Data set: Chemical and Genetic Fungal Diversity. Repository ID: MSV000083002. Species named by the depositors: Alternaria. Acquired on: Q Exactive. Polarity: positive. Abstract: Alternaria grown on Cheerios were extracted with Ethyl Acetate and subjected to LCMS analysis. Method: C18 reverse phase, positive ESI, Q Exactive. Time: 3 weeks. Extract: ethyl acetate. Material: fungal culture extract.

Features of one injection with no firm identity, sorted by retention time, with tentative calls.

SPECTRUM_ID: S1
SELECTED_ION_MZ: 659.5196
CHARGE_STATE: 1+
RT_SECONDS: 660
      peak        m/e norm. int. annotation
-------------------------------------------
         1    659.522        100 C39H72NaO6+ precursor
         2    377.266          6 C21H38NaO4+
         3    339.290          5 C21H39O3+
         4    337.272          5 C19H38NaO3+
         5    322.243          2
         6    321.240         23 C18H34NaO3+
         7    109.101          2   C8H13+
         8     97.101          2   C7H13+
         9     95.086          4   C7H11+
        10     93.070          2    C7H9+
        11     83.086          3   C6H11+
        12     81.070          4    C6H9+
        13     69.070          3    C5H9+
        14     67.054          4    C5H7+
Annotation: Likely formula C39H72O6 ([M+Na]+, ion C39H72NaO6+). Estimated probability 0.84.
Chance of each structure for C39H72O6 [M+Na]+: CCCCCCC(O)CC=CCCCCCCCC(=O)OCCCOC(=O)CCCCCCCC=CCC(O)CCCCCC 0.11 | CCCCCCCCC1OC1CCCCCCCC(=O)OCC(C)OC(=O)CCCCCCCC1OC1CCCCCCCC 0.05 | other 0.84

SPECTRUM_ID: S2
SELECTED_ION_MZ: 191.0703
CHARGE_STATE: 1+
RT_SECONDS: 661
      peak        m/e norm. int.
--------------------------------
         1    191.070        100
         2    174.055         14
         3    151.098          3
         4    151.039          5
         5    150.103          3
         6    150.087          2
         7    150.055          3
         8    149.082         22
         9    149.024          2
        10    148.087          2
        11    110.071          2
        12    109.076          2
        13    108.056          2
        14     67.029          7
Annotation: Fragments with one fitting formula: 110.071 C5H8N3+, 109.076 C6H9N2+, 67.029 C3H3N2+.

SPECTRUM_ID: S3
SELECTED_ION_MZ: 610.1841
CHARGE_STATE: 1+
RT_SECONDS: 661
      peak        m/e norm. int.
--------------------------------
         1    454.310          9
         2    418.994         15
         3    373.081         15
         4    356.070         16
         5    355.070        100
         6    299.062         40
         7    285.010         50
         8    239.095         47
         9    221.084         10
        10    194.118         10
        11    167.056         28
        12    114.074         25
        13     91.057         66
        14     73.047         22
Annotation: Reads as siloxane background ion. Estimated probability 0.95.

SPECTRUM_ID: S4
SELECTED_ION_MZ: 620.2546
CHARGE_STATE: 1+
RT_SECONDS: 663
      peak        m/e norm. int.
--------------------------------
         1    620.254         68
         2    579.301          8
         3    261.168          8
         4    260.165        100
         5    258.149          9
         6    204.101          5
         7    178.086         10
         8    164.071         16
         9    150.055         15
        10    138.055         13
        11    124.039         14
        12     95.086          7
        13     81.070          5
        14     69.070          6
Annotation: Candidate ion formulas, none certain: C27H42NO15+ (score 0.82, explains 91%). If C27H42NO15+: fragments: 260.165 C16H22NO2+, 258.149 C16H20NO2+, 204.101 C12H14NO2+, 178.086 C10H12NO2+, 164.071 C9H10NO2+, 150.055 C8H8NO2+, 95.086 C7H11+, 81.070 C6H9+, 69.070 C5H9+.

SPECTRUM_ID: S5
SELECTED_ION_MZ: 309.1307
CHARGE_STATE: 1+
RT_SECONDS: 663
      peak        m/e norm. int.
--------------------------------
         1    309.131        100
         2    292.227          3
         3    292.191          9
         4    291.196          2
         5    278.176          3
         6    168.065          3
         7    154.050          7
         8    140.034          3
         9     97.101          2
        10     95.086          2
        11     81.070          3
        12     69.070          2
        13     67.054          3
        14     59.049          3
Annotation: Tentative composition C14H22NaO6+. A better scan would help confirm this.

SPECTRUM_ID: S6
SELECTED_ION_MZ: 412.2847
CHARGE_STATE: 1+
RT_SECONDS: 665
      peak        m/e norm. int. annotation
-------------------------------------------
         1    412.284         46 C26H38NO3+ precursor
         2    394.274         22 C26H36NO2+
         3    231.174          7 C16H23O+
         4    225.164         11  C17H21+
         5    224.164          7 C13H22NO2+
         6    214.108        100
         7    213.164         11  C16H21+
         8    196.097         10 C10H14NO3+
         9    182.118         70 C10H16NO2+
        10    170.117         17 C9H16NO2+
        11    143.086         10  C11H11+
        12    109.101          7   C8H13+
        13     97.065          8   C6H9O+
        14     69.070          8    C5H9+
Annotation: The ion is C26H38NO3+. Likely class: Prenol lipids. Estimated probability 0.99.

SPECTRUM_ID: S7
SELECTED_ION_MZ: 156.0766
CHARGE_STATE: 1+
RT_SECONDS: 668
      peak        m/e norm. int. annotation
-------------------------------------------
         1    139.074         54 C6H9N3O+•
         2    138.102         21
         3    116.107         24
         4    115.050         22 C4H7N2O2+
         5    114.103         31
         6    114.092        100
         7    111.092         19
         8    110.071         95  C5H8N3+
         9     98.048         63
        10     97.076         25  C5H9N2+
        11     97.065         24
        12     69.070         27    C5H9+
        13     69.045         47  C3H5N2+
        14     58.065         44   C3H8N+
Annotation: The ion is C6H10N3O2+. Estimated probability 0.97.

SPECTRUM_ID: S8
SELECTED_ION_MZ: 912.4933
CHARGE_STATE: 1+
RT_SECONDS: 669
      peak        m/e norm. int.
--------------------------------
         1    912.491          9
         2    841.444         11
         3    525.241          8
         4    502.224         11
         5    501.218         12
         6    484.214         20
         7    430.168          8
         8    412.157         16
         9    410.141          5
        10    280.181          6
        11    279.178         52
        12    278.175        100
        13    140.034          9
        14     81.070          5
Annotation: Fragments with one fitting formula: 140.034 C6H6NO3+, 81.070 C6H9+.

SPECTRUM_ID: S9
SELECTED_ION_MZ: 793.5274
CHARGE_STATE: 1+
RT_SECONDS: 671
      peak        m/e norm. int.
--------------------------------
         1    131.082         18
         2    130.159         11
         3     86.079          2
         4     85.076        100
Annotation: Fragments with one fitting formula: 131.082 C5H11N2O2+, 130.159 C8H20N+, 85.076 C4H9N2+.

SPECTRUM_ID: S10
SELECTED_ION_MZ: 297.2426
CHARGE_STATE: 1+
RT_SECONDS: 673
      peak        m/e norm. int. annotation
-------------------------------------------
         1    279.233         65 C18H31O2+
         2    256.264        100
         3    147.117         33  C11H15+
         4    135.117         36  C10H15+
         5    121.101         39   C9H13+
         6    109.101         48   C8H13+
         7     99.081         52  C6H11O+
         8     97.101         45   C7H13+
         9     95.086         80   C7H11+
        10     83.086         30   C6H11+
        11     81.070         87    C6H9+
        12     71.086         67   C5H11+
        13     69.070         40    C5H9+
        14     67.054         51    C5H7+
Annotation: The ion is C18H33O3+. Estimated probability 1.00.

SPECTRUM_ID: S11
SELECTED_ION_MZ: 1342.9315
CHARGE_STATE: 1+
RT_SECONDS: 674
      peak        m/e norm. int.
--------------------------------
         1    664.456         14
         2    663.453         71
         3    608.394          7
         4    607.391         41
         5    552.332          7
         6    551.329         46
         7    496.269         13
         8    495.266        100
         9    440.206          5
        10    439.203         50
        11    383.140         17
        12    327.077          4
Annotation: Tentative composition C84H130NO8P2+. This ion alone may not settle the call.

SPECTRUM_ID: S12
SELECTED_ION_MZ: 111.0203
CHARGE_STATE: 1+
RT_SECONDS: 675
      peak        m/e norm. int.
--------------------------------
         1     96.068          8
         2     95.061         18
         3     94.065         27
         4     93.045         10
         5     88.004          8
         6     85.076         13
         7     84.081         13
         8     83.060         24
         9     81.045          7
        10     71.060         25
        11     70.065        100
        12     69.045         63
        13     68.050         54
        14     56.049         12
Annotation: No annotation.

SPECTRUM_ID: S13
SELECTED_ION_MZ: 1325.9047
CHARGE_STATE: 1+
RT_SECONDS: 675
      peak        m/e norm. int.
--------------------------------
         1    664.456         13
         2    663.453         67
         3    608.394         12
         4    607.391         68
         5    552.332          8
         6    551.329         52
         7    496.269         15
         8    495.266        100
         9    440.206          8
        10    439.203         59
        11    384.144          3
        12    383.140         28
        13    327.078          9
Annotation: Tentative composition C84H127O8P2+. This ion alone may not settle the call. Much of the strong signal is not assigned to this ion.

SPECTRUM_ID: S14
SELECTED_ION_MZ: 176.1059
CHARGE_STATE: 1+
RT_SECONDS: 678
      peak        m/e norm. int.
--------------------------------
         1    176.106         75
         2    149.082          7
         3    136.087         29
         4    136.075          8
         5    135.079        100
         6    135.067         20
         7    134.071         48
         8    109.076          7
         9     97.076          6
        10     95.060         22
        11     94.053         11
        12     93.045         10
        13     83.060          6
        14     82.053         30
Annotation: Fragments with one fitting formula: 149.082 C7H9N4+, 136.087 C7H10N3+, 135.067 C6H7N4+, 134.071 C7H8N3+, 109.076 C6H9N2+.

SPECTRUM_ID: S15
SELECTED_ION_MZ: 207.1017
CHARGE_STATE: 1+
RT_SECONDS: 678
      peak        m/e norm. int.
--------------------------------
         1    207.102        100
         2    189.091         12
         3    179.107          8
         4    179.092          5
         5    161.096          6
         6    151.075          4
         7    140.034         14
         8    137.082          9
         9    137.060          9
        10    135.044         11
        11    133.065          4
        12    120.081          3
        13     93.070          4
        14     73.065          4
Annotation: Losses from the precursor: H2O to 189.091, CO to 179.107, CH2O2 to 161.096. Fragments with one fitting formula: 93.070 C7H9+, 73.065 C4H9O+.
